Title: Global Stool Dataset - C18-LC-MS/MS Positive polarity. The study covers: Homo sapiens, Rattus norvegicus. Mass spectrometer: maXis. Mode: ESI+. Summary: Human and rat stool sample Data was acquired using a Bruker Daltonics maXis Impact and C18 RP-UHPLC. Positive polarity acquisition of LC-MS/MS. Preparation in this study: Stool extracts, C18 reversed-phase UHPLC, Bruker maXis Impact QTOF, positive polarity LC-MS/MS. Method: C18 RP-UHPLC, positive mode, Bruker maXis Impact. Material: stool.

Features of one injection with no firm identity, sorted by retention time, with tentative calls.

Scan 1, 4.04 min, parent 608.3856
intense, > 50 %	133.086 [C6H13O3+ from *CCOCCOCCO] 177.112
moderate, 15–50 %	221.138 [C10H21O5+ from *CCOCCOCCOCCOCCO] 591.359 [C26H55O14+ (NH3 lost)]
faint, ≤ 15 %	131.071 134.090 178.115 265.163 [C12H25O6+ from *CCOCCOCCOCCOCCOCCO] 592.362 608.386 [C26H58NO14+ (precursor)]
Result: [M+NH4]+ of C26H54O14, probably HO-PEG13-OH, OCCOCCOCCOCCOCCOCCOCCOCCOCCOCCOCCOCCOCCO. Likely class: Organooxygen compounds.
Candidates for C26H54O14 [M+NH4]+, with the chance of each: HO-PEG13-OH, OCCOCCOCCOCCOCCOCCOCCOCCOCCOCCOCCOCCOCCO (0.74) | other (0.26)

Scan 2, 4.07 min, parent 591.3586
intense, > 50 %	133.085 [C6H13O3+ from *CCOCCOCCO]
moderate, 15–50 %	177.113
faint, ≤ 15 %	136.077 175.095 [C8H15O4+] 178.113 181.090 194.114 200.047 211.142 221.139 [C10H21O5+ from *CCOCCOCCOCCOCCO]
Result: [M+H]+ of C26H54O14, probably HO-PEG13-OH, OCCOCCOCCOCCOCCOCCOCCOCCOCCOCCOCCOCCOCCO. Likely class: Organooxygen compounds.
Candidates for C26H54O14 [M+H]+, with the chance of each: HO-PEG13-OH, OCCOCCOCCOCCOCCOCCOCCOCCOCCOCCOCCOCCOCCO (0.85) | other (0.15)

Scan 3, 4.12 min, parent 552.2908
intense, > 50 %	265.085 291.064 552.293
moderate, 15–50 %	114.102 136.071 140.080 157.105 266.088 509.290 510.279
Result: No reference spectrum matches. No formula scored well. Mass differences fit C2H2O to 510.279.

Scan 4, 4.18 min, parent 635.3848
intense, > 50 %	133.085 [C6H13O3+ from *CCOCCOCCO] 177.112
moderate, 15–50 %	134.091
faint, ≤ 15 %	131.070 [C6H11O3+] 175.097 [C8H15O4+] 178.116 179.124 221.138 [C10H21O5+ from *CCOCCOCCOCCOCCO] 265.169 295.151 [C16H23O5+]
Result: [M+H]+ of C28H58O15, probably HO-PEG14-OH, OCCOCCOCCOCCOCCOCCOCCOCCOCCOCCOCCOCCOCCOCCO. This scan alone may not settle the call.
Candidates for C28H58O15 [M+H]+, with the chance of each: HO-PEG14-OH, OCCOCCOCCOCCOCCOCCOCCOCCOCCOCCOCCOCCOCCOCCO (0.76) | other (0.24)

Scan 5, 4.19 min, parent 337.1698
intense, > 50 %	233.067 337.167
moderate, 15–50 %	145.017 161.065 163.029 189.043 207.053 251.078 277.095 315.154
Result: Reads as calcium adduct ion (CaC17H29O4+).

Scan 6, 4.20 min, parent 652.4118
intense, > 50 %	133.086 [C6H13O3+] 177.111
moderate, 15–50 %	134.089 221.138 [C10H21O5+] 635.382 [C28H59O15+ (NH3 lost)]
faint, ≤ 15 %	175.093 178.115 265.160 [C19H21O+] 332.046 636.392
Result: [M+NH4]+ of C28H58O15; best candidate, uncertain: HO-PEG14-OH, OCCOCCOCCOCCOCCOCCOCCOCCOCCOCCOCCOCCOCCOCCO. Likely class: Organooxygen compounds.
Candidates for C28H58O15 [M+NH4]+, with the chance of each: HO-PEG14-OH, OCCOCCOCCOCCOCCOCCOCCOCCOCCOCCOCCOCCOCCOCCO (0.50) | other (0.50)

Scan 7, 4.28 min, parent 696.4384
intense, > 50 %	133.086 [C6H13O3+] 177.112
moderate, 15–50 %	221.139 [C10H21O5+] 679.411 [C30H63O16+ (NH3 lost)]
faint, ≤ 15 %	134.090 175.095 [C8H15O4+] 178.115 265.163 [C12H25O6+] 680.416 696.438 [C30H66NO16+ (precursor)]
Result: [M+NH4]+ of C30H62O16; best candidate, uncertain: HO-PEG15-OH, OCCOCCOCCOCCOCCOCCOCCOCCOCCOCCOCCOCCOCCOCCOCCO. Likely class: Organooxygen compounds.
Candidates for C30H62O16 [M+NH4]+, with the chance of each: HO-PEG15-OH, OCCOCCOCCOCCOCCOCCOCCOCCOCCOCCOCCOCCOCCOCCOCCO (0.69) | other (0.31)

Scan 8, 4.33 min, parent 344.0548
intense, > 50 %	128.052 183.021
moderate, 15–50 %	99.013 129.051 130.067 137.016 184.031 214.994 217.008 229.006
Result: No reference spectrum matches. Candidate ion formulas, none certain: C12H14N3O7S+ (91% of fragment height).

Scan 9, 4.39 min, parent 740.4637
intense, > 50 %	133.085 [C6H13O3+] 177.111
moderate, 15–50 %	221.138 [C10H21O5+] 723.437 [C32H67O17+ (NH3 lost)] 740.465 [C32H70NO17+ (precursor)]
faint, ≤ 15 %	131.070 [C6H11O3+] 134.088 175.096 [C8H15O4+] 265.166 724.440
Result: Likely HO-PEG16-OH, OCCOCCOCCOCCOCCOCCOCCOCCOCCOCCOCCOCCOCCOCCOCCOCCO or a close isomer (C32H66O17, [M+NH4]+).
Candidates for C32H66O17 [M+NH4]+, with the chance of each: HO-PEG16-OH, OCCOCCOCCOCCOCCOCCOCCOCCOCCOCCOCCOCCOCCOCCOCCOCCO (0.47) | CCOC(O)COCCOCCOCCOCCOCCOCCOCCOCCOCCOCCOCCOCCOCCOCCO (0.05) | other (0.48)

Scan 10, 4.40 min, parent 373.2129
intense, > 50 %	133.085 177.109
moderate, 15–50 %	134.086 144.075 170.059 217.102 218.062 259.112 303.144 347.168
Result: Ion formula probably C21H29N2O4+. This scan alone may not settle the call. Some main peaks are unassigned, so the spectrum may be mixed.

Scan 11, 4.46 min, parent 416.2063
intense, > 50 %	165.054 [C9H9O3+] 207.064 [C11H11O4+] 357.132 [C20H21O6+ (C3H9N lost)]
moderate, 15–50 %	107.049 [C7H7O+] 121.028 [C7H5O2+] 251.090 [C13H15O5+ (C10H15NO lost)]
faint, ≤ 15 %	166.057 211.074 [C14H11O2+] 239.068 [C15H11O3+ (C8H19NO3 lost)] 358.136
Result: Ion formula probably C23H30NO6+.

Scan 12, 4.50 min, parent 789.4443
intense, > 50 %	789.445 [C34H70NaO18+ (precursor)]
faint, ≤ 15 %	133.085 [C6H13O3+ from *CCOCCOCCO] 134.091 155.066 [C6H12NaO3+] 175.092 177.111 203.102 769.450 785.432 787.486
Result: [M+Na]+ of C34H70O18, probably HO-PEG17-OH, OCCOCCOCCOCCOCCOCCOCCOCCOCCOCCOCCOCCOCCOCCOCCOCCOCCO. This ion alone may not settle the call.

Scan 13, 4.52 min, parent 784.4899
intense, > 50 %	133.085 [C6H13O3+] 177.111
moderate, 15–50 %	767.454 [C34H71O18+ (NH3 lost)] 784.490 [C34H74NO18+ (precursor)]
faint, ≤ 15 %	117.092 134.090 175.097 [C8H15O4+] 221.136 [C10H21O5+] 309.193 768.455 [C33H70NO18+ (CH4 lost)]
Result: Likely HO-PEG17-OH, OCCOCCOCCOCCOCCOCCOCCOCCOCCOCCOCCOCCOCCOCCOCCOCCOCCO or a close isomer (C34H70O18, [M+NH4]+). Likely class: Organooxygen compounds.
Candidates for C34H70O18 [M+NH4]+, with the chance of each: HO-PEG17-OH, OCCOCCOCCOCCOCCOCCOCCOCCOCCOCCOCCOCCOCCOCCOCCOCCOCCO (0.34) | other (0.66)

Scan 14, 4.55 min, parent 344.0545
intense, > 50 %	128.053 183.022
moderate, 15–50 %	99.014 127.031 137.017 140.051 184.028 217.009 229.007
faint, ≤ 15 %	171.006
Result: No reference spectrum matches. Candidate ion formulas, none certain: C12H14N3O7S+ (100% of fragment height). If right, neutral C12H13N3O7S, [M+H]+. Assuming C12H14N3O7S+: assigned ions: 217.009 C6H5N2O7+, 184.028 C4H10NO5S+, 183.022 C7H7N2O2S+, 140.051 C7H10NS+, 137.017 C6H5N2S+, 128.053 C6H10NS+, 127.031 C5H7N2S+.

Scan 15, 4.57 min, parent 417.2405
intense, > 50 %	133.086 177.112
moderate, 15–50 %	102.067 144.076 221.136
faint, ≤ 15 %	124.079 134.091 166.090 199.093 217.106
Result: Reads as magnesium adduct ion (MgC13H37N4O9+).

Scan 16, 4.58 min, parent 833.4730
intense, > 50 %	833.471 [C36H74NaO19+ (precursor)]
faint, ≤ 15 %	131.068 133.086 [C6H13O3+] 134.090 177.112 221.139 [C10H21O5+] 604.154 829.521 830.526 831.528
Result: [M+Na]+ of C36H74O19; best candidate, uncertain: OCCOCCOCCOCCOCCOCCOCCOCCOCCOCCOCCOCCOCCOCCOCCOCCOCCOCCO. This ion alone may not settle the call.

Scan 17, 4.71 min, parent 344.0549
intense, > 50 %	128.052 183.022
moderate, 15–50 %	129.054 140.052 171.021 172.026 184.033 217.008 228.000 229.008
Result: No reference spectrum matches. Candidate ion formulas, none certain: C12H14N3O7S+ (92% of fragment height).

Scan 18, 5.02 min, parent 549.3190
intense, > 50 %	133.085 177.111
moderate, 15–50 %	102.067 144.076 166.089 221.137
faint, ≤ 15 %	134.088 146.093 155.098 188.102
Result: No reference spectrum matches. Candidate ion formulas, none certain: C26H49N2O8S+ (88% of fragment height).

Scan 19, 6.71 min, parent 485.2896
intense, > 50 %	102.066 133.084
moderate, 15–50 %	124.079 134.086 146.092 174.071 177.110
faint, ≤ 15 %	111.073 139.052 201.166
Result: Ion formula probably C27H42NaO6+. This ion alone may not settle the call. Some main peaks are unassigned, so the spectrum may be mixed.

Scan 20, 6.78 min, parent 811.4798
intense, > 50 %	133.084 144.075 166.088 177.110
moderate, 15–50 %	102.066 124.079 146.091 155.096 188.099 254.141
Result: Ion formula probably C36H75O19+. Some main peaks are unassigned, so the spectrum may be mixed.

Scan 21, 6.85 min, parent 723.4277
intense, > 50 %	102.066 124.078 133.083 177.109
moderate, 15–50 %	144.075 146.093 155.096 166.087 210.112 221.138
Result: Ion formula probably C32H67O17+. This scan alone may not settle the call. Some main peaks are unassigned, so the spectrum may be mixed.

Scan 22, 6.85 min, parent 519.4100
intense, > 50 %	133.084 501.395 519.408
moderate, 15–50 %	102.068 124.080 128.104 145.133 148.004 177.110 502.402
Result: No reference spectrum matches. No formula scored well.

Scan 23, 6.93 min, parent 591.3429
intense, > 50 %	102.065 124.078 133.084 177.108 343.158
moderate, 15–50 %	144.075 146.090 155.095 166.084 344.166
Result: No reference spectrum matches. No formula scored well. Small ions: 146.090 C5H12N3O2+, 144.075 C5H10N3O2+.

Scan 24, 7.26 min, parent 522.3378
intense, > 50 %	148.059 [C5H10NO4+] 321.257 339.265 [C24H35O+ (C5H13NO6 lost)] 486.318 [C29H44NO5+ (2 H2O lost)]
moderate, 15–50 %	130.050 [C5H8NO3+] 149.131 [C11H17+] 215.175 227.170 229.193 [C17H25+] 487.321
Result: Tentatively Glu-DCA, CC(CCC(=O)NC(CCC(=O)O)C(=O)O)C1CCC2C3CCC4CC(O)CCC4(C)C3CC(O)C12C or a related isomer (C29H47NO7, [M+H]+).
Candidates for C29H47NO7 [M+H]+, with the chance of each: Glu-DCA, CC(CCC(=O)NC(CCC(=O)O)C(=O)O)C1CCC2C3CCC4CC(O)CCC4(C)C3CC(O)C12C (0.10) | Glutamate conjugated chenodeoxycholic acid, CC(CCC(=O)NC(CCC(=O)O)C(=O)O)C1CCC2C3C(O)CC4CC(O)CCC4(C)C3CCC12C (0.03) | other (0.87)

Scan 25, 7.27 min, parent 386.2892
intense, > 50 %	386.289 [C21H40NO5+ (precursor)]
moderate, 15–50 %	95.085 [C7H11+] 109.101 [C8H13+] 144.100 [C7H14NO2+] 165.163 [C12H21+] 183.174 [C12H23O+]
faint, ≤ 15 %	110.103 123.117 [C9H15+] 184.177 327.217 [C18H31O5+ (C3H9N lost)]
Result: Ion C21H40NO5+, likely [M+H]+ of C21H39NO5; structure open.

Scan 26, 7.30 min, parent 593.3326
intense, > 50 %	180.101 [C10H14NO2+]
moderate, 15–50 %	303.169 [C17H23N2O3+] 343.165
faint, ≤ 15 %	124.075 [C7H10NO+] 133.084 181.104 304.173 344.171 468.246 [C26H34N3O5+ (C7H11NO lost)] 511.203
Result: [M+H]+ of C33H44N4O6; best candidate, uncertain: Urobilinogen, CCC1=C(C)C(Cc2[nH]c(Cc3[nH]c(CC4NC(=O)C(C)=C4CC)c(C)c3CCC(=O)O)c(CCC(=O)O)c2C)NC1=O. Likely class: Tetrapyrroles and derivatives.
Candidates for C33H44N4O6 [M+H]+, with the chance of each: Urobilinogen, CCC1=C(C)C(Cc2[nH]c(Cc3[nH]c(CC4NC(=O)C(C)=C4CC)c(C)c3CCC(=O)O)c(CCC(=O)O)c2C)NC1=O (0.67) | CCC1=C(C)C(Cc2[nH]c(Cc3[nH]c(CC4NC(=O)C(CC)=C4C)c(C)c3CCC(=O)O)c(CCC(=O)O)c2C)NC1=O (0.06) | other (0.27)

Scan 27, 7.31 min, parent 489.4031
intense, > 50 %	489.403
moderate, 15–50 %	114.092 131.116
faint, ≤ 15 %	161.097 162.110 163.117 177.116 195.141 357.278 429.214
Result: Ion formula probably C30H53N2O3+.

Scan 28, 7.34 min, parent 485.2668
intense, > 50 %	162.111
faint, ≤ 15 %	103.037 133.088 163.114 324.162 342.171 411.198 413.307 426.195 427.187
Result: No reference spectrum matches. No formula scored well. Mass differences fit C3H9N to 426.195. Small ions: 103.037 C4H7O3+.

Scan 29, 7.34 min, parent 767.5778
intense, > 50 %	357.277 [C24H37O2+]
moderate, 15–50 %	358.278
faint, ≤ 15 %	133.085 161.130 175.150 189.160 195.138 [C12H19O2+] 201.163 [C15H21+] 339.264 [C24H35O+] 359.287
Result: Ion C48H79O7+, likely [M+H]+ of C48H78O7; structure open. Likely class: Steroids and steroid derivatives. This scan alone may not settle the call.

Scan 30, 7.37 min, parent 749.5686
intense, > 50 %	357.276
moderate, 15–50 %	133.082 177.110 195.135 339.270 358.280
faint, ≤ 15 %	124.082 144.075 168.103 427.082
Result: Ion formula probably C48H77O6+. This scan alone may not settle the call. Some main peaks are unassigned, so the spectrum may be mixed.
